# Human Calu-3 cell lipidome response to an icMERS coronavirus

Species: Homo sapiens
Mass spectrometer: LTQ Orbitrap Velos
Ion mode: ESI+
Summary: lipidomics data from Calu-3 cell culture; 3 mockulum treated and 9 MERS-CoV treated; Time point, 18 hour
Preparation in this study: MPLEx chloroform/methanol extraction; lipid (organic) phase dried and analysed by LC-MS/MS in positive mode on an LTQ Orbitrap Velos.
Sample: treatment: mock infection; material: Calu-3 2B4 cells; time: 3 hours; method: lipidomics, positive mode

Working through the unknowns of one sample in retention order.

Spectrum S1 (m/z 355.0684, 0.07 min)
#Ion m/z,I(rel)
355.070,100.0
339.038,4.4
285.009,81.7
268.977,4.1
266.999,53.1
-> Reads as siloxane background ion.

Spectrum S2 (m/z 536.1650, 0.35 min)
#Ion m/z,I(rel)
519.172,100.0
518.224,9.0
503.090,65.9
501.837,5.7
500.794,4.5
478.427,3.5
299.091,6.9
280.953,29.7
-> Reads as siloxane background ion. A better scan would help confirm this.

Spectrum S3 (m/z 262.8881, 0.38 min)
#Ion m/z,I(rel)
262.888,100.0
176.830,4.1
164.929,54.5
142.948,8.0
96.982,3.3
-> Reads as inorganic or metal-containing ion.

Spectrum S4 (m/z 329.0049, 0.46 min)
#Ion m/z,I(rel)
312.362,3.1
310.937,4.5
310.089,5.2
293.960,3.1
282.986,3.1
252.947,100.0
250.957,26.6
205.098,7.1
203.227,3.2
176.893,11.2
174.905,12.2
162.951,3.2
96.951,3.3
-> Reads as inorganic or metal-containing ion.

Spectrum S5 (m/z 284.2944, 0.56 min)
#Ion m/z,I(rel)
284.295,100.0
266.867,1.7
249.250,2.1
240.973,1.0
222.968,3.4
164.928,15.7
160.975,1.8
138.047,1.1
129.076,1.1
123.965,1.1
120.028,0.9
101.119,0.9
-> Tentative composition C18H38NO+. A better scan would help confirm this.

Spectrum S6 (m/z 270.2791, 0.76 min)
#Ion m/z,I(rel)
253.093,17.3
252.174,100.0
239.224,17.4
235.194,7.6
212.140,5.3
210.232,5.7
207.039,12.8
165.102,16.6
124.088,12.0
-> Tentative composition C17H36NO+. A better scan would help confirm this. Much of the strong signal is not assigned to this ion.

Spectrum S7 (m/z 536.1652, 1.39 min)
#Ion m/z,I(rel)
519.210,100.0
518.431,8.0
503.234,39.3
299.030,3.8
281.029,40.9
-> Reads as siloxane background ion. A better scan would help confirm this.

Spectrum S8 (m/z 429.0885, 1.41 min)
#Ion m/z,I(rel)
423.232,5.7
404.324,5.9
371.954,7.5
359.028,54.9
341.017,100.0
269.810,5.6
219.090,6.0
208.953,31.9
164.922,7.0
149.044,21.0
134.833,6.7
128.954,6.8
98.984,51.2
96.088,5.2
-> Reads as siloxane background ion.

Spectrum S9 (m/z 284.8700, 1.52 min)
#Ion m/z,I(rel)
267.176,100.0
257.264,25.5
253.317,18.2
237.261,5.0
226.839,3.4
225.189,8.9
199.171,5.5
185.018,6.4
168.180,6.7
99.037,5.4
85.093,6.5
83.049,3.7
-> Reads as inorganic or metal-containing ion. A better scan would help confirm this.

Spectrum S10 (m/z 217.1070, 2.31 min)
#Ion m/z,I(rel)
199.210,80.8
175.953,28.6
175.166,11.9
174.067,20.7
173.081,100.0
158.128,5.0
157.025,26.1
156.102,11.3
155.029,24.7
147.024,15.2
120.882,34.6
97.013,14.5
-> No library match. No confident formula. By mass alone: 173.081 C8H13O4+, 156.102 C8H14NO2+.

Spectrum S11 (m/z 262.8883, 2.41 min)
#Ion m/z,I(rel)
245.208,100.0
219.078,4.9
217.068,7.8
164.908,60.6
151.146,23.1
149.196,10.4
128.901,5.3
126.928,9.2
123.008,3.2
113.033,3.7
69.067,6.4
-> Reads as inorganic or metal-containing ion. A better scan would help confirm this.

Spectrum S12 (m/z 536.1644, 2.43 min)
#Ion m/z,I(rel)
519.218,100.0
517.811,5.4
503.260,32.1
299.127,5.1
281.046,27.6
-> Reads as siloxane background ion. A better scan would help confirm this.

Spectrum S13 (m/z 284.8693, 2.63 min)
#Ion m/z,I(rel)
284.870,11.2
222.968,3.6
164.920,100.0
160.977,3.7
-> Reads as inorganic or metal-containing ion.

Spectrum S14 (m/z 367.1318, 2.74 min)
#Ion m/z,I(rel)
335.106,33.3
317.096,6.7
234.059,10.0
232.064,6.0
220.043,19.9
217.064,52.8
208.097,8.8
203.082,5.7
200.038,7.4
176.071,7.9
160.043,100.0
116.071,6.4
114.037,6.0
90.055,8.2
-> Likely COC(=O)C(NC(=O)Cc1ccccc1)C1NC(C(=O)O)C(C)(C)S1 (C17H22N2O5S, [M+H]+). Likely class: Carboxylic acids and derivatives.
Fragment ions: 335.106 C16H19N2O4S+ (CH4O lost) | 317.096 C16H17N2O3S+ (CH6O2 lost) | 234.059 C12H12NO2S+ | 232.064 C9H14NO4S+ (piece *C(C(=O)OC)C1NC(C(=O)O)C(C)(C)S1) | 220.043 C11H10NO2S+ | 208.097 C11H14NO3+ (piece *C(NC(=O)Cc1ccccc1)C(=O)OC) | 203.082 C11H11N2O2+ | 200.038 C8H10NO3S+ | 176.071 C10H10NO2+ | 160.043 C6H10NO2S+ (piece *C1NC(C(=O)O)C(C)(C)S1) | 116.071 C5H10NO2+ | 114.037 C5H8NS+ | 90.055 C3H8NO2+
Chance of each structure for C17H22N2O5S [M+H]+: COC(=O)C(NC(=O)Cc1ccccc1)C1NC(C(=O)O)C(C)(C)S1, p=0.72 | none of these, p=0.28

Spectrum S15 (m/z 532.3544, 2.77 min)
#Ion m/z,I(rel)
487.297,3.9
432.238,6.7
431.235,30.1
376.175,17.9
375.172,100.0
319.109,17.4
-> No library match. Tentative formulas, best first: C31H51NO4P+ 0.16.
